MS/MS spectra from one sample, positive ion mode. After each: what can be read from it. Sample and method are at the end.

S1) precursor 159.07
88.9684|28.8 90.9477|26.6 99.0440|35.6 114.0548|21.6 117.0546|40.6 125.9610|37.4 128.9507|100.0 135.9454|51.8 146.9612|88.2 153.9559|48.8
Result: Reads as inorganic or metal-containing ion. This scan alone may not settle the call. tR 1.2 min.

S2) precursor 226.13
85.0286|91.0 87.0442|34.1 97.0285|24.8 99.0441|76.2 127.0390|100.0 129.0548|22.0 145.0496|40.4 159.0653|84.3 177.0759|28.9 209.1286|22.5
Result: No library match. No confident formula. tR 0.9 min.

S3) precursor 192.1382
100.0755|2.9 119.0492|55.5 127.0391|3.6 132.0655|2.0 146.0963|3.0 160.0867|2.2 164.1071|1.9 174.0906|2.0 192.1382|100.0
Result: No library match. No confident formula. Fragments with one fitting formula: 146.0963 C10H12N+, 100.0755 C5H10NO+. tR 1.3 min.

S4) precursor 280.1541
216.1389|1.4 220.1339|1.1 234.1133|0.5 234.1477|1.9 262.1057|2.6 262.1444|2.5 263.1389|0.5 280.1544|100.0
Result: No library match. No confident formula. tR 1.3 min.

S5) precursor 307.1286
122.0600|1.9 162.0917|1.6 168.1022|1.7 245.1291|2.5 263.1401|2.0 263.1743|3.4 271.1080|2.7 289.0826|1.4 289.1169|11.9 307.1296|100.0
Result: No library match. No confident formula. Fragments with one fitting formula: 168.1022 C9H14NO2+, 122.0600 C7H8NO+. tR 1.3 min.

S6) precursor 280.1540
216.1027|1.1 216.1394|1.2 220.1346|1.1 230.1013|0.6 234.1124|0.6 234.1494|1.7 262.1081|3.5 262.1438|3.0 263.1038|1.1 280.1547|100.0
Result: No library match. No confident formula. tR 1.2 min.

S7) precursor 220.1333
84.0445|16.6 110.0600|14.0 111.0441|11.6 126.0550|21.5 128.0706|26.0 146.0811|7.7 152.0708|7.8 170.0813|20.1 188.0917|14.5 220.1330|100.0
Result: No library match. No confident formula. Fragments with one fitting formula: 152.0708 C8H10NO2+, 128.0706 C6H10NO2+, 126.0550 C6H8NO2+, 111.0441 C6H7O2+, 110.0600 C6H8NO+, 84.0445 C4H6NO+. Commonly read as 84.0445 (glutamate or glutamine fragment), though other structures fit. tR 1.1 min.

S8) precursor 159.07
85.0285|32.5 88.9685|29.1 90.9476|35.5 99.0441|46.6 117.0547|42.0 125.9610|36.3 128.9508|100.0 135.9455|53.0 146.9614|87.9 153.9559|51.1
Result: Reads as inorganic or metal-containing ion. This scan alone may not settle the call. tR 1.1 min.

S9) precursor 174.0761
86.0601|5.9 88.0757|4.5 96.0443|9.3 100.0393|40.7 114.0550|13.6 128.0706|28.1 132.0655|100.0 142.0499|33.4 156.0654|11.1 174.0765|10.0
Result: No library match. No confident formula. Fragments with one fitting formula: 156.0654 C7H10NO3+, 142.0499 C6H8NO3+, 132.0655 C5H10NO3+, 128.0706 C6H10NO2+, 114.0550 C5H8NO2+, 100.0393 C4H6NO2+, 96.0443 C5H6NO+, 86.0601 C4H8NO+. tR 1.4 min.

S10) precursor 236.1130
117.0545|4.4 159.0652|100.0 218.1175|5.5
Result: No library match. No confident formula. Fragments with one fitting formula: 159.0652 C7H11O4+. tR 1.1 min.

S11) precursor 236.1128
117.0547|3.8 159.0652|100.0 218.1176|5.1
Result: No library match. No confident formula. Fragments with one fitting formula: 159.0652 C7H11O4+. tR 1.2 min.

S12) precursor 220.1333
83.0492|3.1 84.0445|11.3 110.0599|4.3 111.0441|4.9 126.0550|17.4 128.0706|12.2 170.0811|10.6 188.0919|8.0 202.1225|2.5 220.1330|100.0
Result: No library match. No confident formula. Fragments with one fitting formula: 128.0706 C6H10NO2+, 126.0550 C6H8NO2+, 111.0441 C6H7O2+, 110.0599 C6H8NO+, 84.0445 C4H6NO+, 83.0492 C5H7O+. Commonly read as 84.0445 (glutamate or glutamine fragment), though other structures fit. tR 1.2 min.

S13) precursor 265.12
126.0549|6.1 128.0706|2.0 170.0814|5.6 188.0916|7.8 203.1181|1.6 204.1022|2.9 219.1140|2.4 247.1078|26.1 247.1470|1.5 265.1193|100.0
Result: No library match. No confident formula. Fragments with one fitting formula: 170.0814 C8H12NO3+, 128.0706 C6H10NO2+, 126.0549 C6H8NO2+. tR 1.3 min.

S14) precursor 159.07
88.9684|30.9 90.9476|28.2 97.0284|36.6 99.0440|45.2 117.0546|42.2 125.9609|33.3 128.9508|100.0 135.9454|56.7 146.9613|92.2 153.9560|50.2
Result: Reads as inorganic or metal-containing ion. This scan alone may not settle the call. tR 1.3 min.

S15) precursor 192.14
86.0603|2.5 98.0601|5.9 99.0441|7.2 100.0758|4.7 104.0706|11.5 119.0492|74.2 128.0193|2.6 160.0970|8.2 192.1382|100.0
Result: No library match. No confident formula. Fragments with one fitting formula: 100.0758 C5H10NO+, 98.0601 C5H8NO+. tR 1.0 min.

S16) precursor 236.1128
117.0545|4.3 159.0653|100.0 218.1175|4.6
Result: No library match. No confident formula. Fragments with one fitting formula: 159.0653 C7H11O4+. tR 1.3 min.

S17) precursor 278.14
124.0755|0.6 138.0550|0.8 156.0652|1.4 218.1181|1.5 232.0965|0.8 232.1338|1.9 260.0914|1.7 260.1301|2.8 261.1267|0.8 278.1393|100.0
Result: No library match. No confident formula. Fragments with one fitting formula: 138.0550 C7H8NO2+, 124.0755 C7H10NO+. tR 1.0 min.

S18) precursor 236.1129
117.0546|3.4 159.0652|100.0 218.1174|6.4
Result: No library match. No confident formula. Fragments with one fitting formula: 159.0652 C7H11O4+. tR 1.4 min.

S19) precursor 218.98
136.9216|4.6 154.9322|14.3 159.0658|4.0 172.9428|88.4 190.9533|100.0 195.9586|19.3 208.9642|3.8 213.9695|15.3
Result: Reads as inorganic or metal-containing ion. tR 0.7 min.

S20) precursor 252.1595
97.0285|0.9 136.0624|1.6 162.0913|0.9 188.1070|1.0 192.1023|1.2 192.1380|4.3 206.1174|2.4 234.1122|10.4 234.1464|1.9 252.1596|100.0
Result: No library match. No confident formula. Fragments with one fitting formula: 97.0285 C5H5O2+. tR 1.2 min.

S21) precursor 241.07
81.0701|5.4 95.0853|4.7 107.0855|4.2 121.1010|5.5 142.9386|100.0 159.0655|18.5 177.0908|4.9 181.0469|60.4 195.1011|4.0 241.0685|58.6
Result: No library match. No confident formula. Fragments with one fitting formula: 81.0701 C6H9+. tR 0.8 min.

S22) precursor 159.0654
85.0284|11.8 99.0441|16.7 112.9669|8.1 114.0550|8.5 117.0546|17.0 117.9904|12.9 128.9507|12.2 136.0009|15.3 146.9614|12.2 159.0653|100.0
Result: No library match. No confident formula. Fragments with one fitting formula: 117.0546 C5H9O3+, 114.0550 C5H8NO2+, 99.0441 C5H7O2+, 85.0284 C4H5O2+. tR 0.8 min.

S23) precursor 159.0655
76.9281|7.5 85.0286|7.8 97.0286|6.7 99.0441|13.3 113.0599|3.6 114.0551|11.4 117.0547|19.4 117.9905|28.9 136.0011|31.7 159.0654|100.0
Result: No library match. No confident formula. Fragments with one fitting formula: 117.0547 C5H9O3+, 114.0551 C5H8NO2+, 113.0599 C6H9O2+, 99.0441 C5H7O2+, 97.0286 C5H5O2+, 85.0286 C4H5O2+. tR 0.7 min.

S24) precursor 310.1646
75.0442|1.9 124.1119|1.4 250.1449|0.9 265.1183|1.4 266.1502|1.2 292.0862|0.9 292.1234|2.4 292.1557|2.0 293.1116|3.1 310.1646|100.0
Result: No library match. No confident formula. Fragments with one fitting formula: 124.1119 C8H14N+, 75.0442 C3H7O2+. tR 1.1 min.

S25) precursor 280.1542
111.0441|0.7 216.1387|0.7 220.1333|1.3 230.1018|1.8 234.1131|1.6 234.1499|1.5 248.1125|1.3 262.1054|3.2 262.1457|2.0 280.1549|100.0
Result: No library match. No confident formula. Fragments with one fitting formula: 111.0441 C6H7O2+. tR 1.1 min.

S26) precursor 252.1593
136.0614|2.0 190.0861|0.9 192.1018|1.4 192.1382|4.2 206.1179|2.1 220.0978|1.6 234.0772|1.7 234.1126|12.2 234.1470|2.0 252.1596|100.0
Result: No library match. No confident formula. tR 1.2 min.

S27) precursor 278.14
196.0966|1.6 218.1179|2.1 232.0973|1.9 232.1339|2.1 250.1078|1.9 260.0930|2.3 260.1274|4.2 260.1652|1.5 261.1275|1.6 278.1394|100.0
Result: Probably not a sample metabolite as such: calcium adduct ion, CaC12H25NO2Na+. tR 1.4 min.

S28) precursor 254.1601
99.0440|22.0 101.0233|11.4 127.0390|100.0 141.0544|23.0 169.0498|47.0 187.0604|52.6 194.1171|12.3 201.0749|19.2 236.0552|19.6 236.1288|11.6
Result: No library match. No confident formula. tR 0.9 min.

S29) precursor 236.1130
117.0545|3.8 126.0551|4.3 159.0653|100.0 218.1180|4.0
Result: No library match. No confident formula. Fragments with one fitting formula: 159.0653 C7H11O4+. tR 1.0 min.

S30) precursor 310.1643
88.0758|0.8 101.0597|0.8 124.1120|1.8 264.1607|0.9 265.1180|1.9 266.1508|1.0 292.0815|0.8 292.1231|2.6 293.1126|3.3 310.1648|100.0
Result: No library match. No confident formula. Fragments with one fitting formula: 124.1120 C8H14N+, 101.0597 C5H9O2+, 88.0758 C4H10NO+. tR 1.2 min.

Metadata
Source given for the study: environmental samples
Acquired on: Q Exactive
Study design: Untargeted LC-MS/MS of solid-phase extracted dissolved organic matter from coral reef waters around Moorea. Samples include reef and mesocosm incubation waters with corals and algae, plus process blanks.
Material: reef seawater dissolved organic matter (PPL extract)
Extract: solid-phase extraction (PPL)
Setting: coral reef, Moorea
Study: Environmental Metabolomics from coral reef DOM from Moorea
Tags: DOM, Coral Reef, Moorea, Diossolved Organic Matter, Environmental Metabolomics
